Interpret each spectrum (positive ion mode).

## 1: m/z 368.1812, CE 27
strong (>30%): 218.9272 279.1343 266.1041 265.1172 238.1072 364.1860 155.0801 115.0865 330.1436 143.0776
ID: Low-mass fragments fit 115.0865 C5H11N2O+. tR 16.4 min.

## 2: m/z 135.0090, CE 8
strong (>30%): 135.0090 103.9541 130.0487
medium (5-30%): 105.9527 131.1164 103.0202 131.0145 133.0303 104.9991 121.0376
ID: Mass differences fit CH2O to 104.9991. tR 16.1 min.

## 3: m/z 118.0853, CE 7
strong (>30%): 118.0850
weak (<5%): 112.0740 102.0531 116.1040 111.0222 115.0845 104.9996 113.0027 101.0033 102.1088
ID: Ion formula probably C5H12NO2+. tR 16.4 min.

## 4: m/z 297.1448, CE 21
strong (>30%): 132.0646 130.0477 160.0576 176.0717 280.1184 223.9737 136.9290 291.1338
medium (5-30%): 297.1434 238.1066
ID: Mass differences fit NH3 to 280.1184. Low-mass fragments fit 132.0646 C5H10NO3+. tR 16.4 min.

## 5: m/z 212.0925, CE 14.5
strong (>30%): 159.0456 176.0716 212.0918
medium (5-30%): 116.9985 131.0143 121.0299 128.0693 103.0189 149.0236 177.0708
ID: Mass differences fit 2 H2O to 176.0716, C3H9NO2 to 121.0299. Ranked ion formulas (unconfirmed): C7H18NO4S+ 0.43. tR 16.3 min.

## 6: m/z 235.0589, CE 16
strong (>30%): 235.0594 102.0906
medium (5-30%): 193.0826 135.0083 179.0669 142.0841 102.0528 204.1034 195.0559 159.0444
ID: Low-mass fragments fit 102.0906 C5H12NO+. tR 16.4 min.

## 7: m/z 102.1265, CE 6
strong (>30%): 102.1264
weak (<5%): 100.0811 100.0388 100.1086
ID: Ion formula probably C6H16N+. Possibly formed in the source. tR 16.3 min.

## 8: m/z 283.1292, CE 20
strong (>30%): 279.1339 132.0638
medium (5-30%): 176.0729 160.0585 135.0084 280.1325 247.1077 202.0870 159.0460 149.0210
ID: Ion formula probably C10H23N2O5S+. A better scan would help confirm this. tR 16.3 min.

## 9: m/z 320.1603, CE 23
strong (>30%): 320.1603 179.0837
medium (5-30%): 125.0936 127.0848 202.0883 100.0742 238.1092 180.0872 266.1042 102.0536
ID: Low-mass fragments fit 102.0536 C4H8NO2+. tR 16.3 min.

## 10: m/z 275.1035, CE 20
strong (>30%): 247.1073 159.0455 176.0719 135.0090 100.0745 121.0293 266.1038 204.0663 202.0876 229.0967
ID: Unknown. tR 16.4 min.

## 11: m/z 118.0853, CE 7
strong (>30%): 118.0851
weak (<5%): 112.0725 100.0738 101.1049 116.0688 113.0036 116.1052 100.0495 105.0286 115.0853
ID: Composition C5H12NO2+; not identified further. A better scan would help confirm this. tR 16.1 min.

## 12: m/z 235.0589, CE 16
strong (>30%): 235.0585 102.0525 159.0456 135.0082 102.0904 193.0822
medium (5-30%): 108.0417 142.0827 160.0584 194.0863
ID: Unassigned. tR 16.2 min.

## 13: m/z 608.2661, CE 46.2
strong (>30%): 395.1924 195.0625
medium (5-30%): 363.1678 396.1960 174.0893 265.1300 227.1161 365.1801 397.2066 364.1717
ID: No annotation. tR 16.2 min.

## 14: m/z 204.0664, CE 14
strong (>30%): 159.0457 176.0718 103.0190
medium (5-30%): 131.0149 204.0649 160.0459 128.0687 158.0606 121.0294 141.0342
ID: Mass differences fit CO to 176.0718, CH3NO to 159.0457, CH2O2 to 158.0606. tR 16.2 min.

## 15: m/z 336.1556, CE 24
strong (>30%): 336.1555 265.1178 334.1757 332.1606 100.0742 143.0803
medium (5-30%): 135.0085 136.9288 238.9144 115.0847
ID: Low-mass fragments fit 143.0803 C6H11N2O2+, 115.0847 C5H11N2O+. tR 16.2 min.

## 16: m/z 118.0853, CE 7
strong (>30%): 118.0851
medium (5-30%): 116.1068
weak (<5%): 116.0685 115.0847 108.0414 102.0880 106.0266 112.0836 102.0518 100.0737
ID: Composition C5H12NO2+; not identified further. A better scan would help confirm this. tR 16.3 min.

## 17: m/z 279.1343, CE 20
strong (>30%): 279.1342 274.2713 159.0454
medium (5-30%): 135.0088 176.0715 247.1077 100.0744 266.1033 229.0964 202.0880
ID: Mass differences fit CH4O to 247.1077. tR 16.4 min.

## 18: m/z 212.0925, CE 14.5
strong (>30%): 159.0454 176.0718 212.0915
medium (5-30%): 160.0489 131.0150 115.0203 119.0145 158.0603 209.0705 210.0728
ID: Mass differences fit 2 H2O to 176.0718, 3 H2O to 158.0603. Ranked ion formulas (unconfirmed): C7H18NO4S+ 0.36. tR 16.4 min.

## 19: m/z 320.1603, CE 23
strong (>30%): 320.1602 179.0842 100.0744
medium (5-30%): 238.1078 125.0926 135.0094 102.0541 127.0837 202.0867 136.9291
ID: Low-mass fragments fit 102.0541 C4H8NO2+. tR 16.2 min.

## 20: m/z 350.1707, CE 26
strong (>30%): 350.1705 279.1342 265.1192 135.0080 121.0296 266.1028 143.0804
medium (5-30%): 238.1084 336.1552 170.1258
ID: Low-mass fragments fit 143.0804 C6H11N2O2+. tR 16.2 min.

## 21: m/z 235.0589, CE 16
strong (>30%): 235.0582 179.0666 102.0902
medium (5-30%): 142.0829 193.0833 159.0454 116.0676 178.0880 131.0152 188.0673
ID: No annotation. tR 16.5 min.

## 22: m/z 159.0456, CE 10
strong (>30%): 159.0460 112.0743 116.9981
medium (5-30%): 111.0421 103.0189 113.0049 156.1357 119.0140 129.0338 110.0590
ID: Mass differences fit C3H6 to 116.9981, C2H6O to 113.0049, CH4S to 111.0421. tR 16.3 min.

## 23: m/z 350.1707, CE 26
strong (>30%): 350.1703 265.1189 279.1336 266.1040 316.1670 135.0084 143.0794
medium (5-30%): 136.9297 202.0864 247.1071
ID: Low-mass fragments fit 143.0794 C6H11N2O2+. tR 16.5 min.

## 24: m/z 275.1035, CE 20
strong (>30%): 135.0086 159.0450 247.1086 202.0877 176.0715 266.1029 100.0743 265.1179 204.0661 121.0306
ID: Mass differences fit CO to 247.1086. tR 16.2 min.

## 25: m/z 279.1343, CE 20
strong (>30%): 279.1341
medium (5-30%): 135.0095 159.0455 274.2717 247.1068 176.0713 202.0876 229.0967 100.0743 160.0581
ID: No annotation. tR 16.3 min.

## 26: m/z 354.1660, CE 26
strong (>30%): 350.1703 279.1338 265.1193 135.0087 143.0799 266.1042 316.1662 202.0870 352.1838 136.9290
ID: Mass differences fit C2H5NO2 to 279.1338. Low-mass fragments fit 143.0799 C6H11N2O2+. tR 16.3 min.

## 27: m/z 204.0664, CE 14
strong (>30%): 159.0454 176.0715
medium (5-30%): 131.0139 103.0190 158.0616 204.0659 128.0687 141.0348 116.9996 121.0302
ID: Mass differences fit CO to 176.0715, CH3NO to 159.0454, CH2O2 to 158.0616. Ranked ion formulas (unconfirmed): C8H14NO3S+ 0.79. Under C8H14NO3S+: peaks explained: 176.0715 C7H14NO2S+, 159.0454 C7H11O2S+, 158.0616 C7H12NOS+, 141.0348 C7H9OS+, 128.0687 C6H10NO2+, 121.0302 C4H9O2S+, 116.9996 C4H5O2S+. tR 16.3 min.

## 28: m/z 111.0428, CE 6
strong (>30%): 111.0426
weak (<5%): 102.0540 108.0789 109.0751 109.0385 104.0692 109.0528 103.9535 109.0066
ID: Ion formula probably C6H7O2+. Possibly formed in the source. tR 16.3 min.

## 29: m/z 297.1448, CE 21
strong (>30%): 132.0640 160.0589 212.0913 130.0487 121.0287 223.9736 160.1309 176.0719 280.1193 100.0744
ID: Mass differences fit NH3 to 280.1193. Low-mass fragments fit 132.0640 C5H10NO3+, 130.0487 C5H8NO3+. Ranked ion formulas (unconfirmed): C11H25N2O5S+ 0.25. tR 16.3 min.

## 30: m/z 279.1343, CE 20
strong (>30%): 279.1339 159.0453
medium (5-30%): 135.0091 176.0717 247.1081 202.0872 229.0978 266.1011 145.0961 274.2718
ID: Mass differences fit CH4O to 247.1081. Ranked ion formulas (unconfirmed): C11H23N2O4S+ 0.63. If right, neutral C11H22N2O4S, [M+H]+. Under C11H23N2O4S+: fragment formulas: 247.1081 C10H19N2O3S+, 229.0978 C10H17N2O2S+, 202.0872 C9H16NO2S+, 176.0717 C7H14NO2S+, 159.0453 C7H11O2S+, 145.0961 C6H13N2O2+, 135.0091 C4H7O3S+. tR 16.1 min.

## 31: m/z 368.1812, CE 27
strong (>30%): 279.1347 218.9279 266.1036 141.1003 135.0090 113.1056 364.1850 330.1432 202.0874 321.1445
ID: Low-mass fragments fit 113.1056 C6H13N2+. tR 16.2 min.

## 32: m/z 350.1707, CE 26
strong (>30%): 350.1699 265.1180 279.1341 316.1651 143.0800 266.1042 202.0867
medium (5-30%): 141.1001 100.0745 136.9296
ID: Low-mass fragments fit 143.0800 C6H11N2O2+. tR 16.3 min.

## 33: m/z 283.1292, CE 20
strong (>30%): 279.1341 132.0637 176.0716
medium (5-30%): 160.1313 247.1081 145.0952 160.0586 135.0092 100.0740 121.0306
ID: Ion formula probably C10H23N2O5S+. A better scan would help confirm this. tR 16.4 min.
Fragment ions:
100.0740 C5H10NO+
121.0306 C4H9O2S+
132.0637 C5H10NO3+
135.0092 C4H7O3S+
145.0952 C6H13N2O2+
160.0586 C6H10NO4+
160.1313 C8H18NO2+
176.0716 C7H14NO2S+
247.1081 C10H19N2O3S+

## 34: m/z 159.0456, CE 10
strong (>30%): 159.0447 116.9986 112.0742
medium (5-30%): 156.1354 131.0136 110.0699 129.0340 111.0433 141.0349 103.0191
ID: Mass differences fit C2H4 to 131.0136, CH2O to 129.0340, C3H6 to 116.9986, CH4S to 111.0433. Low-mass fragments fit 111.0433 C6H7O2+, 110.0699 C5H8N3+. Often a marker: 110.0699 (histidine immonium); isomers are possible. tR 16.4 min.

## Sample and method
Organism or sample type: Homo sapiens
Acquired on: Agilent 6550 QTOF
Material: follicular fluid
Method: HILIC positive mode
Sample: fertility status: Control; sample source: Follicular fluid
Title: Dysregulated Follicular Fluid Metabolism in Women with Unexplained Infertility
